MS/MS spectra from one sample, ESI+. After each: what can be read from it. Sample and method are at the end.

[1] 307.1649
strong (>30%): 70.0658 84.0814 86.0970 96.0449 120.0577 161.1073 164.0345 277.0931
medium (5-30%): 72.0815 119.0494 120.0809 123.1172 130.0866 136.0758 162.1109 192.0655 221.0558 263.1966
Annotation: Mass differences fit C6H10O4 to 161.1073. Tentative composition C16H23N2O4+. This spectrum alone may not be enough to confirm it. tR 483 s.

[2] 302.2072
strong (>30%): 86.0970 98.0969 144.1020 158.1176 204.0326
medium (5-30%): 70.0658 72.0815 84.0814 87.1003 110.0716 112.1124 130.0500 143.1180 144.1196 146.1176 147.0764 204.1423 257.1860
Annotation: Mass differences fit CH3NO to 257.1860. Fragments: 158.1176 C8H16NO2+, 144.1020 C7H14NO2+, 110.0716 C5H8N3+, 98.0969 C6H12N+, 86.0970 C5H12N+, 72.0815 C4H10N+. C14H28N3O4+; most likely C14H27N3O4 as [M+H]+. No structure assigned. tR 483 s.

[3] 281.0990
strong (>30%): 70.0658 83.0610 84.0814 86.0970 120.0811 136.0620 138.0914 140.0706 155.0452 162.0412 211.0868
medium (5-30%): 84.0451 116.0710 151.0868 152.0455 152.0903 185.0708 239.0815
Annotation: Tentative composition C10H21N2O3S2+. This spectrum alone may not be enough to confirm it. tR 484 s.
Ranked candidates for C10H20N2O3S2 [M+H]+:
  H-met-met-oh, CSCCC(N)C(=O)NC(CCSC)C(=O)O, p=47%
  none of these, p=53%

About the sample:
Species: Streptomyces cattleya
Mass spectrometer: Q Exactive
Extract: PBS
Medium: R5A
Genotype: wild type
Project: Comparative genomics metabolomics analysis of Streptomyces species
